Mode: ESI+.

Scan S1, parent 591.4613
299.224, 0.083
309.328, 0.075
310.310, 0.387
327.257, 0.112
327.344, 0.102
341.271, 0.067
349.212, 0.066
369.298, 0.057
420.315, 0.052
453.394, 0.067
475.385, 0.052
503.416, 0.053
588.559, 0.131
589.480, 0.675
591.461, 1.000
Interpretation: Best ion formula, uncertain: C34H64NaO6+. A better scan would help confirm this. It comes off at 12.0 min.

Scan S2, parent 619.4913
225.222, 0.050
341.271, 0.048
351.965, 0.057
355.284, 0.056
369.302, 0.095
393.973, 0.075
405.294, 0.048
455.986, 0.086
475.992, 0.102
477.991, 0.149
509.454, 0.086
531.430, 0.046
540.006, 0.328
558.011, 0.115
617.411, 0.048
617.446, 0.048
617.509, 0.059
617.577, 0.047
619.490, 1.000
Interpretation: Composition C36H68NaO6+; not identified further. It comes off at 12.9 min.

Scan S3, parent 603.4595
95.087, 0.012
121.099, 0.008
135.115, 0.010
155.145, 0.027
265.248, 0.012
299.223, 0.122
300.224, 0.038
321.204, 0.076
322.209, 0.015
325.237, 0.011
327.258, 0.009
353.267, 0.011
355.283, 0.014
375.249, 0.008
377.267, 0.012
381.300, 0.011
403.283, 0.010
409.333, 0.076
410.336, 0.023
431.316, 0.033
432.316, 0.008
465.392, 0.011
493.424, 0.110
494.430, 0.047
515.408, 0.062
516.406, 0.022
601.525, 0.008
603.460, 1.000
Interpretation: Best ion formula, uncertain: C35H64NaO6+. It comes off at 11.8 min.
Peak assignments: 95.087 C7H11+; 299.223 C17H31O4+; 321.204 C17H30NaO4+; 353.267 C19H38NaO4+; 355.283 C19H40NaO4+; 377.267 C21H38NaO4+; 403.283 C23H40NaO4+; 409.333 C25H45O4+; 431.316 C25H44NaO4+; 465.392 C27H54NaO4+; 493.424 C29H58NaO4+; 515.408 C31H56NaO4+; 603.460 C35H64NaO6+ (precursor)

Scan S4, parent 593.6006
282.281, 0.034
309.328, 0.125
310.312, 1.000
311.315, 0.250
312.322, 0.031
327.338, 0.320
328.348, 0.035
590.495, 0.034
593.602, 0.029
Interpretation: [M+H]+ of C38H76N2O2; a weak lead is CCCCCCCCCCCCCCCCCC(=O)NCCNC(=O)CCCCCCCCCCCCCCCCC or something close to it. Likely class: Fatty Acyls. It comes off at 11.9 min.
Possible structures for C38H76N2O2 [M+H]+ (probability): CCCCCCCCCCCCCCCCCC(=O)NCCNC(=O)CCCCCCCCCCCCCCCCC 0.68; none of these 0.32
Peak assignments: 309.328 C20H41N2+; 310.312 C20H40NO+; 327.338 C20H43N2O+; 593.602 C38H77N2O2+ (precursor)

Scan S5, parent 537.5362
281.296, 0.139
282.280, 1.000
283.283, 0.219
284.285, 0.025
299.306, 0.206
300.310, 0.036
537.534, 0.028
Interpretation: [M+H]+ of C34H68N2O2; a weak lead is N-[2-(hexadecanoylamino)ethyl]hexadecanamide, CCCCCCCCCCCCCCCC(=O)NCCNC(=O)CCCCCCCCCCCCCCC or something close to it. Likely class: Fatty Acyls. It comes off at 12.0 min.
Possible structures for C34H68N2O2 [M+H]+ (probability): N-[2-(hexadecanoylamino)ethyl]hexadecanamide, CCCCCCCCCCCCCCCC(=O)NCCNC(=O)CCCCCCCCCCCCCCC 0.68; none of these 0.32
Peak assignments: 281.296 C18H37N2+; 282.280 C18H36NO+; 299.306 C18H39N2O+; 537.534 C34H69N2O2+ (precursor)

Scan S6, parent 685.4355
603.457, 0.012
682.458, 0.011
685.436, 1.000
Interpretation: [M+Na]+ of C42H63O4P, probably Tris(2,4-di-tert-butylphenyl)phosphate, CC(C)(C)c1ccc(OP(=O)(Oc2ccc(C(C)(C)C)cc2C(C)(C)C)Oc2ccc(C(C)(C)C)cc2C(C)(C)C)c(C(C)(C)C)c1. Likely class: Organic phosphoric acids and derivatives. This ion alone may not settle the call. It comes off at 11.7 min.
Peak assignments: 603.457 C42H60NaO+; 685.436 C42H63NaO4P+ (precursor)

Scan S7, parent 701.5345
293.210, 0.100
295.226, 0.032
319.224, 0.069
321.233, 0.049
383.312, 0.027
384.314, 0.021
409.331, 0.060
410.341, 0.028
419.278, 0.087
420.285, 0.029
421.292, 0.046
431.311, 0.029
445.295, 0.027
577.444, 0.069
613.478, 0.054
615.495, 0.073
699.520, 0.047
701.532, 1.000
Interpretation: Best ion formula, uncertain: C41H74NaO7+. It comes off at 11.7 min.
Peak assignments: 293.210 C16H30NaO3+; 295.226 C16H32NaO3+; 419.278 C23H40NaO5+; 421.292 C23H42NaO5+; 445.295 C25H42NaO5+; 577.444 C33H62NaO6+; 701.532 C41H74NaO7+ (precursor)

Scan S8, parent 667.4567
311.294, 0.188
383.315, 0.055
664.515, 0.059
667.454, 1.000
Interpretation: Best ion formula, uncertain: C34H68O10P+. It comes off at 11.6 min.
Peak assignments: 311.294 C20H39O2+; 383.315 C23H43O4+; 667.454 C34H68O10P+ (precursor)

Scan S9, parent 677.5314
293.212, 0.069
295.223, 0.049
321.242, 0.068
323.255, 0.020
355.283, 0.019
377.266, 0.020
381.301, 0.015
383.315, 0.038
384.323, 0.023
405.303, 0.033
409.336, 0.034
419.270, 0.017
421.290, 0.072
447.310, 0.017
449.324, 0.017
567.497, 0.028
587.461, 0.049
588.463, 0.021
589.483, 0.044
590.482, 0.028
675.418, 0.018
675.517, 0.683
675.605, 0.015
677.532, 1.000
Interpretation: Best ion formula, uncertain: C39H74NaO7+. It comes off at 11.7 min.

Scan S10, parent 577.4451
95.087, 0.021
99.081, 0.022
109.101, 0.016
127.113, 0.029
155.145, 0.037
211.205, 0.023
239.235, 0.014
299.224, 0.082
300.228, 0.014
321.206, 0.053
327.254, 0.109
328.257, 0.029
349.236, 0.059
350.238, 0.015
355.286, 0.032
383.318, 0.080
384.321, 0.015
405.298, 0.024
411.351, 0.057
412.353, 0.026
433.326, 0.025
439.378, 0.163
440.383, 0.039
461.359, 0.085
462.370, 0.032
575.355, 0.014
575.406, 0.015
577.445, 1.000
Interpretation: Best ion formula, uncertain: C33H62NaO6+. It comes off at 11.7 min.
Peak assignments: 95.087 C7H11+; 99.081 C6H11O+; 109.101 C8H13+; 127.113 C8H15O+; 211.205 C14H27O+; 299.224 C17H31O4+; 321.206 C17H30NaO4+; 327.254 C19H35O4+; 349.236 C19H34NaO4+; 355.286 C21H39O4+; 383.318 C23H43O4+; 405.298 C23H42NaO4+; 577.445 C33H62NaO6+ (precursor)

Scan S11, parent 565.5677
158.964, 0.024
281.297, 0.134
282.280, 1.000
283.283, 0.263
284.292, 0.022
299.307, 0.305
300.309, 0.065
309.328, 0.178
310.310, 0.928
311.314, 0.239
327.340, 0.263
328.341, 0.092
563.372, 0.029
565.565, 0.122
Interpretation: [M+H]+ of C36H72N2O2; a weak lead is N-[2-(hexadecanoylamino)ethyl]octadecanamide, CCCCCCCCCCCCCCCCCC(=O)NCCNC(=O)CCCCCCCCCCCCCCC or something close to it. Likely class: Fatty Acyls. It comes off at 13.1 min.
Possible structures for C36H72N2O2 [M+H]+ (probability): N-[2-(hexadecanoylamino)ethyl]octadecanamide, CCCCCCCCCCCCCCCCCC(=O)NCCNC(=O)CCCCCCCCCCCCCCC 0.43; none of these 0.57
Peak assignments: 281.297 C18H37N2+; 282.280 C18H36NO+; 299.307 C18H39N2O+; 309.328 C20H41N2+; 310.310 C20H40NO+; 327.340 C20H43N2O+; 565.565 C36H73N2O2+ (precursor)

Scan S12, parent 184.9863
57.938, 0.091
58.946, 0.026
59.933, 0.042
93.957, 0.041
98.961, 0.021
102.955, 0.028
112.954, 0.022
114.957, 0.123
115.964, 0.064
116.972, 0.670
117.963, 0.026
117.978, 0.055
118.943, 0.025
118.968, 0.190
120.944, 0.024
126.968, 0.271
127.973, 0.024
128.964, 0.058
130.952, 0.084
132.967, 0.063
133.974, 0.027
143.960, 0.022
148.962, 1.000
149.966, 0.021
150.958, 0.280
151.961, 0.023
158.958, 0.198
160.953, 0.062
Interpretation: Reads as inorganic or metal-containing ion. It comes off at 13.2 min.

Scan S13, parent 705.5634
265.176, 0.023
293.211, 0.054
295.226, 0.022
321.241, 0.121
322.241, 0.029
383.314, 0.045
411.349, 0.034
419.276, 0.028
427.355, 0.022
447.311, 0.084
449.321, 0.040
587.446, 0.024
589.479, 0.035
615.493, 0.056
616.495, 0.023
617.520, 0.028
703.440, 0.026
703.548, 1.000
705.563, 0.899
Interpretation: Best ion formula, uncertain: C41H78NaO7+. A better scan would help confirm this. It comes off at 12.2 min.

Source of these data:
Source given for the study: food metagenome
Acquired on: maXis
Preparation in this study: Standard ethanol extraction of food; C18 reversed-phase UHPLC; Bruker maXis Impact qTOF, positive polarity LC-MS/MS.
Extract: ethanol
Method: C18 UHPLC, positive mode, maXis Impact
Study: GFOP - Food - plate25 complex mixed
